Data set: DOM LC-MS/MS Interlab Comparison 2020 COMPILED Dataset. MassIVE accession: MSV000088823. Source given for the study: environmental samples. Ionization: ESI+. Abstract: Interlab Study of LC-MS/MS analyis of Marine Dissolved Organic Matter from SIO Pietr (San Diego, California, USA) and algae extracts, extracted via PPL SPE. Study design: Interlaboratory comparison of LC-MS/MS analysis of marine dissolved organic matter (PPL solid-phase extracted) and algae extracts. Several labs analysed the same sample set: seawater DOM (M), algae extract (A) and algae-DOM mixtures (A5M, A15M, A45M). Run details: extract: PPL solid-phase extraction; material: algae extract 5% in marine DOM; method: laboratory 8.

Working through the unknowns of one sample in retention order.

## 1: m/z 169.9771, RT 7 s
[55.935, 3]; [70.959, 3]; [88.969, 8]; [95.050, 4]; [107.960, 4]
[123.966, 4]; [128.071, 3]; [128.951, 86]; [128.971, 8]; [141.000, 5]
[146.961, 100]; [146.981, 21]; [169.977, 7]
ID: Reads as inorganic or metal-containing ion.

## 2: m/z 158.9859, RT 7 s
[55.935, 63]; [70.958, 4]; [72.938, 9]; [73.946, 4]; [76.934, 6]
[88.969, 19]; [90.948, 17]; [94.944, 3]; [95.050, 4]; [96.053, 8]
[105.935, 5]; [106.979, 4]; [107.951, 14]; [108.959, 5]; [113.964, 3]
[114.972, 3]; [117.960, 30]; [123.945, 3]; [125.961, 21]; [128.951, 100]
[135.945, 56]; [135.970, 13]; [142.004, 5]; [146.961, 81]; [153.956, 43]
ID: Reads as inorganic or metal-containing ion.

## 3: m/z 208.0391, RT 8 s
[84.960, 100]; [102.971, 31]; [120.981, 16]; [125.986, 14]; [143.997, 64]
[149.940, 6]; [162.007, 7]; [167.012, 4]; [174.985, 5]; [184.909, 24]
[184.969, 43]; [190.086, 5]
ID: Reads as calcium adduct ion (CaC7H10N3O2+).

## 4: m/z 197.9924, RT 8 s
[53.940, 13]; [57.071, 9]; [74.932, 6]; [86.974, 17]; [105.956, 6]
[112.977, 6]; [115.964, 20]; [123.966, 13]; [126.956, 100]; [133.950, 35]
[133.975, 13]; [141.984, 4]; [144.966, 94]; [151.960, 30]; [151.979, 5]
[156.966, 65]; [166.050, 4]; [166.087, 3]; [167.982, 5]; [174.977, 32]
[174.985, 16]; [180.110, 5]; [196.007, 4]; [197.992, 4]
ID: Reads as inorganic or metal-containing ion.

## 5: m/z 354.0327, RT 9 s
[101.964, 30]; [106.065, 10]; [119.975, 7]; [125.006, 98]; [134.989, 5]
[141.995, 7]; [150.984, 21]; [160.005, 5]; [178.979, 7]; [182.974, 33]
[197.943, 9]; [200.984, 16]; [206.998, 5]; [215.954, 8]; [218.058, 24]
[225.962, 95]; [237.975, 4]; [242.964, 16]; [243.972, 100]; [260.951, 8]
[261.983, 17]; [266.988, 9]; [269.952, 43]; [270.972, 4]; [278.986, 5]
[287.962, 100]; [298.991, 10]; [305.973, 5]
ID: Reads as inorganic or metal-containing ion.

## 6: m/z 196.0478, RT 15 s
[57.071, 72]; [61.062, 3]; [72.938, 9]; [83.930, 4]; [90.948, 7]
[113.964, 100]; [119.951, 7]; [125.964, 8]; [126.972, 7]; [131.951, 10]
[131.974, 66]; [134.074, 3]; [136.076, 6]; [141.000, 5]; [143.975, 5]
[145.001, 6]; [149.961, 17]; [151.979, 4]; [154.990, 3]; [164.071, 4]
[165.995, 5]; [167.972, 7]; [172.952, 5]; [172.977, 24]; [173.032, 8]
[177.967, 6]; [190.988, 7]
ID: Not annotated.

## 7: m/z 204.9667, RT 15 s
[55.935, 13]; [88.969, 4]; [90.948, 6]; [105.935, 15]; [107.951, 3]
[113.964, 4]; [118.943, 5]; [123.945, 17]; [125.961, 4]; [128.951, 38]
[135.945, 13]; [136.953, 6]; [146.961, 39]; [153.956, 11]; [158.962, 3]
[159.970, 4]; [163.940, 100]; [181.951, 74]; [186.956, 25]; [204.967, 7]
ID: Reads as inorganic or metal-containing ion.

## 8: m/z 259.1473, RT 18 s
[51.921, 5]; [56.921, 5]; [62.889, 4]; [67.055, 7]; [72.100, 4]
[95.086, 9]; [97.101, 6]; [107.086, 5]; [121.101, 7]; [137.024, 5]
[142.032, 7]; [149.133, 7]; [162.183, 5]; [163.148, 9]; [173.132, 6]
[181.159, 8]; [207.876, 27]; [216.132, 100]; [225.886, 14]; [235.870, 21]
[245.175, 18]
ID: Fragments with one fitting formula: 163.148 C12H19+, 149.133 C11H17+, 121.101 C9H13+, 97.101 C7H13+, 95.086 C7H11+, 67.055 C5H7+.
